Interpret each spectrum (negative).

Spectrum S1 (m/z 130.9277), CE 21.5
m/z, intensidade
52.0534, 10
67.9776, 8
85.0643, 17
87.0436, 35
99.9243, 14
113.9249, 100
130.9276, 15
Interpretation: Reads as inorganic or metal-containing ion. (p = 0.80) The spectrum may be mixed. Retention time: 20.0 min.

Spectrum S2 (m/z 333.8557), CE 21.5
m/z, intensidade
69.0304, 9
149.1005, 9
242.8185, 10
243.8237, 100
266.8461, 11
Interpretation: Reads as inorganic or metal-containing ion. This scan alone may not settle the call. (p = 0.78). Retention time: 20.0 min.

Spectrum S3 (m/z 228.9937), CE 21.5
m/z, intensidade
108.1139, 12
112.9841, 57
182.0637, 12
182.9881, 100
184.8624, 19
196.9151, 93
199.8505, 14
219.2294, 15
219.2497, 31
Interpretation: Reads as inorganic or metal-containing ion. (p = 0.80) The spectrum may be mixed. Retention time: 20.1 min.

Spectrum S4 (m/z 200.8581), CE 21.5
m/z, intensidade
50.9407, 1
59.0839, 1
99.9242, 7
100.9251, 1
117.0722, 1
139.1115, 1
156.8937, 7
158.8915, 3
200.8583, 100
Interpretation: Reads as inorganic or metal-containing ion. (p = 0.80). Retention time: 20.0 min.

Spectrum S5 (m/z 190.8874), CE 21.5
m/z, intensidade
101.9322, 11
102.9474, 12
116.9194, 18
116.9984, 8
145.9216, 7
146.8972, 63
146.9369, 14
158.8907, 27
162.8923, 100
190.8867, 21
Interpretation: Reads as inorganic or metal-containing ion. (p = 0.80). Retention time: 20.0 min.

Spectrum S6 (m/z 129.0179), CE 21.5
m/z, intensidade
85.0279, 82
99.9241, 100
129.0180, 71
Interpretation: Reads as inorganic or metal-containing ion. This scan alone may not settle the call. (p = 0.78) The spectrum may be mixed. Retention time: 20.0 min.

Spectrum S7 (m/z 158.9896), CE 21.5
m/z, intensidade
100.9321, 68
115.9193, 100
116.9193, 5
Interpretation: Reads as inorganic or metal-containing ion. (p = 0.80) The spectrum may be mixed. Retention time: 20.1 min.

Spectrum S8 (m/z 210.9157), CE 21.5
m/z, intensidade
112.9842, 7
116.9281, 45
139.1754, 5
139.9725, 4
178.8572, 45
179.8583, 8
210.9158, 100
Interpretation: Reads as inorganic or metal-containing ion. (p = 0.80). Retention time: 20.1 min.

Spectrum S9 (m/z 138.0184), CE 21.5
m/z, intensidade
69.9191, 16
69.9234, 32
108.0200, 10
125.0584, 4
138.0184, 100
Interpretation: Reads as inorganic or metal-containing ion. This scan alone may not settle the call. (p = 0.78). Retention time: 20.1 min.

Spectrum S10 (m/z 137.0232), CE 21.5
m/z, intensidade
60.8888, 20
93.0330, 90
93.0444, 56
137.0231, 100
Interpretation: Reads as inorganic or metal-containing ion. This scan alone may not settle the call. (p = 0.78) The spectrum may be mixed. Retention time: 20.0 min.

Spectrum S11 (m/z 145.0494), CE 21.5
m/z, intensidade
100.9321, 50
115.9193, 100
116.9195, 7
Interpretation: Reads as inorganic or metal-containing ion. (p = 0.80) The spectrum may be mixed. Retention time: 20.1 min.

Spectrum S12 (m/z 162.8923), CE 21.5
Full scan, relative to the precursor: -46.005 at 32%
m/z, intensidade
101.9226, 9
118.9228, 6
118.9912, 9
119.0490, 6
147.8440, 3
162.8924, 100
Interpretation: Reads as inorganic or metal-containing ion. This scan alone may not settle the call. (p = 0.78). Retention time: 20.0 min.

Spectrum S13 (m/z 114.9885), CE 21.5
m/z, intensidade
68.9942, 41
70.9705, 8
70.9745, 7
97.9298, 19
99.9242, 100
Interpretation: Reads as inorganic or metal-containing ion. This scan alone may not settle the call. (p = 0.78) The spectrum may be mixed. Retention time: 20.0 min.

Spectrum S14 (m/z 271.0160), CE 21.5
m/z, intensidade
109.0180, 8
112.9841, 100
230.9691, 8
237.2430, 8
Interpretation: Reads as inorganic or metal-containing ion. (p = 0.65). Retention time: 20.1 min.

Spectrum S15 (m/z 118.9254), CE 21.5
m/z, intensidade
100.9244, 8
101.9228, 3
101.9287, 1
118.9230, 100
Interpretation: Reads as inorganic or metal-containing ion. (p = 0.80) The spectrum may be mixed. Retention time: 20.1 min.

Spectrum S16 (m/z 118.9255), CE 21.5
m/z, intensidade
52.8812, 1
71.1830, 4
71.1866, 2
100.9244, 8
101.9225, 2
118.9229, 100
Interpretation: Reads as inorganic or metal-containing ion. This scan alone may not settle the call. (p = 0.78) The spectrum may be mixed. Retention time: 20.0 min.

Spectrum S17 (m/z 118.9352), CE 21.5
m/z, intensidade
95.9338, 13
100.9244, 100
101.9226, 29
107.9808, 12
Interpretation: Reads as inorganic or metal-containing ion. This scan alone may not settle the call. (p = 0.78) The spectrum may be mixed. Retention time: 20.1 min.

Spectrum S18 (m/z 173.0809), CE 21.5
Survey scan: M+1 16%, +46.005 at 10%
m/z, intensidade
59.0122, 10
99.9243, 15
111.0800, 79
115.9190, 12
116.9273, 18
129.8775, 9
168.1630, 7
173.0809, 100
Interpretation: Reads as inorganic or metal-containing ion. This scan alone may not settle the call. (p = 0.78). Retention time: 20.0 min.

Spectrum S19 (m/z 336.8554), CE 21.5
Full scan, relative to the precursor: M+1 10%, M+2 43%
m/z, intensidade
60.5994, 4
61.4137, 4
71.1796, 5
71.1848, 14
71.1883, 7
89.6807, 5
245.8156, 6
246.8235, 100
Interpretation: Reads as inorganic or metal-containing ion. This scan alone may not settle the call. (p = 0.78). Retention time: 20.1 min.

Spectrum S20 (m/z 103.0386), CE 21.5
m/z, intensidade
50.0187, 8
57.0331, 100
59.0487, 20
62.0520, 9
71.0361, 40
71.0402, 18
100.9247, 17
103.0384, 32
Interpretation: Neutral losses: CH2O2 to 57.0331. The spectrum may be mixed. Retention time: 20.1 min.

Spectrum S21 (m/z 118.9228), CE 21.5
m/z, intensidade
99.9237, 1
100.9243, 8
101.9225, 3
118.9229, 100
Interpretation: Reads as inorganic or metal-containing ion. (p = 0.80). Retention time: 20.1 min.

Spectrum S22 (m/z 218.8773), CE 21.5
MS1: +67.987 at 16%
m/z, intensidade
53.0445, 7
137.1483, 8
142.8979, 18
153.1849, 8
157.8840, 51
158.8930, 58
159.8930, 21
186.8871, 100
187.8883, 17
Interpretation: Reads as inorganic or metal-containing ion. (p = 0.80). Retention time: 20.0 min.

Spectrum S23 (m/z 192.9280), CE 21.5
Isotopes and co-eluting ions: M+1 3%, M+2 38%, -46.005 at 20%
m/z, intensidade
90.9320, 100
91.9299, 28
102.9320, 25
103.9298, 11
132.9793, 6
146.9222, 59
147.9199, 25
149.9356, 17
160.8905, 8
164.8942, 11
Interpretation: Reads as inorganic or metal-containing ion. (p = 0.80). Retention time: 20.1 min.

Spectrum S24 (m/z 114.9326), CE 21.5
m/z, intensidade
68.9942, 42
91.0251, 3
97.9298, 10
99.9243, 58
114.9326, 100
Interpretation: Reads as inorganic or metal-containing ion. This scan alone may not settle the call. (p = 0.78). Retention time: 20.1 min.

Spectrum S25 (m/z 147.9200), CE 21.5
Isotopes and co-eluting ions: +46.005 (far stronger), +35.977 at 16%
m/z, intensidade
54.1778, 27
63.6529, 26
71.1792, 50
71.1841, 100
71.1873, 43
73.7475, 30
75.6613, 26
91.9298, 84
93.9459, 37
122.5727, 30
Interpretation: Reads as inorganic or metal-containing ion. This scan alone may not settle the call. (p = 0.78). Retention time: 20.0 min.

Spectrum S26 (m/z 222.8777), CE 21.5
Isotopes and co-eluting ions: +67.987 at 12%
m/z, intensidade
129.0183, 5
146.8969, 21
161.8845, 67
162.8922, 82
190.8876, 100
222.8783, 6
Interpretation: Reads as inorganic or metal-containing ion. (p = 0.80). Retention time: 20.1 min.

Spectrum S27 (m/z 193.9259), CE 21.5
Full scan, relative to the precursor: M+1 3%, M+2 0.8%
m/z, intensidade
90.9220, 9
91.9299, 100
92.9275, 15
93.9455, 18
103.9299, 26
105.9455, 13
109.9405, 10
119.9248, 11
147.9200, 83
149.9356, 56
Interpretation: Reads as inorganic or metal-containing ion. (p = 0.80). Retention time: 20.1 min.

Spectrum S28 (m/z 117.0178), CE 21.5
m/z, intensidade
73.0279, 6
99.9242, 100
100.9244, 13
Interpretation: Reads as inorganic or metal-containing ion. (p = 0.80) The spectrum may be mixed. Retention time: 20.1 min.

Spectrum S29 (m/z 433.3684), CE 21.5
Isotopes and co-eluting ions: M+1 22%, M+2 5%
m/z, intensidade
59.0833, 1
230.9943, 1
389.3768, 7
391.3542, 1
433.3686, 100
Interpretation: Best ion formula, uncertain: C28H49O3-. Retention time: 20.1 min.

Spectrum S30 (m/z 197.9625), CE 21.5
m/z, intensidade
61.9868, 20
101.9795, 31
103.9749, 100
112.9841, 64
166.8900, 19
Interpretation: Reads as inorganic or metal-containing ion. (p = 0.80). Retention time: 20.0 min.

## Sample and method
Source: Solanum lycopersicum
Mass spectrometer: Thermo Q Exactive Plus Orbitrap
Sample metadata: treatment: hypoxia (48 h waterlogging); method: C30 reversed phase, negative mode; strain: Moneymaker; extract: isopropanol/chloroform/methanol lipid extraction; material: roots; chromatography: Reversed phase; Thermo Accucore C30 (150 x 2.1mm,2.6um)
Project: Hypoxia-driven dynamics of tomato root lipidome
